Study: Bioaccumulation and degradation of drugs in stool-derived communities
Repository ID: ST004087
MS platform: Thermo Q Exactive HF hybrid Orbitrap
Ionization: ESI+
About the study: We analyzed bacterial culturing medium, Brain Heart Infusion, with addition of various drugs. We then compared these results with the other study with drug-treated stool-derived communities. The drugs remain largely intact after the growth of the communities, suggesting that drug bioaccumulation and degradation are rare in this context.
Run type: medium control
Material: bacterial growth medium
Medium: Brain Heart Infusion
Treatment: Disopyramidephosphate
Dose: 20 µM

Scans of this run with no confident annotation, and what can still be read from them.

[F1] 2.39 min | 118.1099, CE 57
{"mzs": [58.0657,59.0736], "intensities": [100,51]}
Likely multiply charged ion. Another ion of the same compound would help confirm this. The spectrum may be mixed.

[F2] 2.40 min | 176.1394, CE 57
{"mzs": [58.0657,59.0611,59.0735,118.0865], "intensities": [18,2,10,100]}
Tentative composition C7H18N3O2+.
Annotated peaks: 118.0865: C5H12NO2+ loss of C2H6N2; 58.0657: C3H8N+ loss of C4H10N2O2

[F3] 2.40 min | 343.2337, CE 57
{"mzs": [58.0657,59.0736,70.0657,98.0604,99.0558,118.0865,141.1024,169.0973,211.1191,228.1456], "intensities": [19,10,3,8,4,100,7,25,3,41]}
Likely formula C14H27N3O4 ([M+CH3CN+H]+, ion C16H31N4O4+). Another ion of the same compound would help confirm this.
Annotated peaks: 169.0973: C8H13N2O2+ loss of C8H18N2O2; 141.1024: C7H13N2O+; 118.0865: C5H12NO2+; 98.0604: C5H8NO+; 58.0657: C3H8N+
